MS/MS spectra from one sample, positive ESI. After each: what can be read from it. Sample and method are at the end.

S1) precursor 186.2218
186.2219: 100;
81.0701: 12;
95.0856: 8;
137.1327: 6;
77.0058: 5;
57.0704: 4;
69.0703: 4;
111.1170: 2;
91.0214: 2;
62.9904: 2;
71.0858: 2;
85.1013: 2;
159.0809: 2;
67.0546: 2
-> The ion is C12H28N+. Elutes at 192 s.

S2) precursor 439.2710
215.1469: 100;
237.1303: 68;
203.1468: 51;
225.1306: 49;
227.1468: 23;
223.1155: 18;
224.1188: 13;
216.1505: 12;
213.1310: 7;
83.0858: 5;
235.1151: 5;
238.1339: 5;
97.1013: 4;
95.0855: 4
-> Ion formula probably C24H39O7+. This spectrum alone may not be enough to confirm it. Much of the strong signal is not assigned to this ion. Elutes at 192 s.

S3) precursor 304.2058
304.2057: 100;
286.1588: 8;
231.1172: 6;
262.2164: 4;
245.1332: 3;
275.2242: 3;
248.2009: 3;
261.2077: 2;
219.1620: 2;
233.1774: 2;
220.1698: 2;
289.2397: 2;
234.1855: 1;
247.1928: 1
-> Losses from the precursor: C3H9N to 245.1332. Elutes at 193 s.

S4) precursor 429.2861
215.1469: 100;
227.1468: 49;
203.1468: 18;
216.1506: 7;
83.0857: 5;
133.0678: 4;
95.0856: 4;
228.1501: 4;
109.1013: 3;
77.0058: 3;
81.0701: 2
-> Possibly a dimer of the ion at 215.1469. By mass alone: 83.0857 C6H11+. Candidate ion formulas, none certain: C24H45O2S2+ 0.11. Elutes at 194 s.

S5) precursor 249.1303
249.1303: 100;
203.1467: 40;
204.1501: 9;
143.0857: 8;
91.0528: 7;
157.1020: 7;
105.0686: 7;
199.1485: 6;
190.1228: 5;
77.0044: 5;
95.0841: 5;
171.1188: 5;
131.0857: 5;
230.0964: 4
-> Ion formula probably C13H22NaOS+. Another ion of the same compound would help confirm this. Elutes at 194 s.

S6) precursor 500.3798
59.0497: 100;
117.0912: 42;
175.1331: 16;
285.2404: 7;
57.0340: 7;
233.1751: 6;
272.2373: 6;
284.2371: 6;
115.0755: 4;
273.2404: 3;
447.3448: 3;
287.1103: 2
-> [M+NH4]+ of C24H50O9, probably PPG (8), CC(O)COC(C)COC(C)COC(C)COC(C)COC(C)COC(C)COC(C)CO. Class: Organooxygen compounds. Elutes at 195 s.
Possible structures for C24H50O9 [M+NH4]+ (probability): PPG (8), CC(O)COC(C)COC(C)COC(C)COC(C)COC(C)COC(C)COC(C)CO, p=71%; CC(O)COC(C)COC(C)COC(C)COCC(C)OCC(C)OCC(C)OCC(C)O, p=6%; none of these, p=23%
Peak formulas, by exact mass: 57.0340 C3H5O+; 59.0497 C3H7O+; 115.0755 C6H11O2+; 117.0912 C6H13O2+; 175.1331 C9H19O3+; 233.1751 C12H25O4+; 272.2373 C19H30N+

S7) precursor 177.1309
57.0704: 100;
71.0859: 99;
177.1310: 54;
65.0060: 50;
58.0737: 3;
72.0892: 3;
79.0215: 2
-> C9H21OS+; most likely C9H20OS as [M+H]+. No structure assigned. Elutes at 196 s.
Peak formulas, by exact mass: 57.0704 C4H9+; 65.0060 CH5OS+; 71.0859 C5H11+; 177.1310 C9H21OS+ (precursor)

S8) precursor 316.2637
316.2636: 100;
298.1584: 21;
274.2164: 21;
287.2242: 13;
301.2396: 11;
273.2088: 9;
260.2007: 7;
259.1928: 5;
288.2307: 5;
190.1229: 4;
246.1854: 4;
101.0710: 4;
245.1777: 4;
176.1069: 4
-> C21H34NO+; most likely C21H33NO as [M+H]+. No structure assigned. Elutes at 196 s.
Peak formulas, by exact mass: 176.1069 C11H14NO+; 190.1229 C12H16NO+; 245.1777 C16H23NO+•; 246.1854 C16H24NO+ (C5H10 lost); 259.1928 C17H25NO+•; 260.2007 C17H26NO+ (C4H8 lost); 273.2088 C18H27NO+•; 274.2164 C18H28NO+ (C3H6 lost); 287.2242 C19H29NO+•; 288.2307 C19H30NO+ (C2H4 lost); 301.2396 C20H31NO+•; 316.2636 C21H34NO+ (precursor)

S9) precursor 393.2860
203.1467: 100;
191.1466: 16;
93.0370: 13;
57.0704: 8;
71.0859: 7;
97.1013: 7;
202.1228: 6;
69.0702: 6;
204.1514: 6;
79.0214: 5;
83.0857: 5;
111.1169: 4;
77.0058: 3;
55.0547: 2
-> By mass alone: 97.1013 C7H13+, 71.0859 C5H11+, 69.0702 C5H9+, 57.0704 C4H9+. Candidate ion formulas, none certain: C21H45O2S2+ 0.14. Elutes at 196 s.

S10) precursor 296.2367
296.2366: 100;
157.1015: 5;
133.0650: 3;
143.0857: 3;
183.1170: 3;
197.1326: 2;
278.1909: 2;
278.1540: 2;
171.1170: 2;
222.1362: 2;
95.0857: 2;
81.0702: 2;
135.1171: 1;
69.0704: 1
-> Ion formula probably C21H30N+. Elutes at 197 s.
Peak formulas, by exact mass: 69.0704 C5H9+; 81.0702 C6H9+; 95.0857 C7H11+; 135.1171 C10H15+; 143.0857 C11H11+; 157.1015 C12H13+; 171.1170 C13H15+; 183.1170 C14H15+; 197.1326 C15H17+ (C6H13N lost); 296.2366 C21H30N+ (precursor)

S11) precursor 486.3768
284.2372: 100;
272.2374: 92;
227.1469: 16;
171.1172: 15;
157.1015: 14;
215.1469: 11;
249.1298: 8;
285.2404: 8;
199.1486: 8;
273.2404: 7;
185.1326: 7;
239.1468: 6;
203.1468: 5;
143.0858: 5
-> By mass alone: 171.1172 C13H15+, 157.1015 C12H13+, 143.0858 C11H11+. Elutes at 197 s.

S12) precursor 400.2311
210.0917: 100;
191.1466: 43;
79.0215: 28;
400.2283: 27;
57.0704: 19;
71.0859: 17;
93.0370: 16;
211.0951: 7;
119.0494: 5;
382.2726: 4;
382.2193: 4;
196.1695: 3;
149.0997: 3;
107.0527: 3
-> Candidate ion formulas, none certain: C24H34NO2S+ 0.79. The first would be C24H33NO2S as [M+H]+. If C24H34NO2S+: main product ions: 382.2193 C24H32NOS+, 210.0917 C14H12NO+, 191.1466 C10H23OS+, 119.0494 C8H7O+, 93.0370 C3H9OS+, 79.0215 C2H7OS+, 71.0859 C5H11+, 57.0704 C4H9+. Elutes at 197 s.

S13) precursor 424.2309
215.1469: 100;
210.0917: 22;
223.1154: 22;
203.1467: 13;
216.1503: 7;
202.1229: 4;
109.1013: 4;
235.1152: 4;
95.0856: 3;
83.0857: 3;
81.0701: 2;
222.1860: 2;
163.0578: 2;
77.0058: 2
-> Candidate ion formulas, none certain: C26H34NO2S+ 0.11. Elutes at 198 s.

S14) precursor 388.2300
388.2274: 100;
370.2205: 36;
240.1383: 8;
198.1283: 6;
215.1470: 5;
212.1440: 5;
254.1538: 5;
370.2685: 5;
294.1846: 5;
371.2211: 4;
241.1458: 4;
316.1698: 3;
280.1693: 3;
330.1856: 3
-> Losses from the precursor: H2O to 370.2205. Candidate ion formulas, none certain: C23H34NO2S+ 0.70. The first would be C23H33NO2S as [M+H]+. If C23H34NO2S+: fragment formulas: 370.2205 C23H32NOS+, 294.1846 C20H24NO+, 280.1693 C19H22NO+, 254.1538 C17H20NO+, 240.1383 C16H18NO+, 215.1470 C12H23OS+, 212.1440 C15H18N+, 198.1283 C14H16N+. Elutes at 199 s.

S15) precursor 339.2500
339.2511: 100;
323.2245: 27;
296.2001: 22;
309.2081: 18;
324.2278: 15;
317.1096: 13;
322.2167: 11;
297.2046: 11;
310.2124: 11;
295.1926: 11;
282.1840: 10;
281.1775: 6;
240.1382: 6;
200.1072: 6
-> Losses from the precursor: C3H6 to 297.2046. Elutes at 199 s.

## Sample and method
Source given for the study: environmental samples
Mass spectrometer: Q Exactive
Preparation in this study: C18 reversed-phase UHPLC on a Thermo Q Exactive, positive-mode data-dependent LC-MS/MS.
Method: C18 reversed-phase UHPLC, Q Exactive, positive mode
Title: EMP 500 Metabolomics
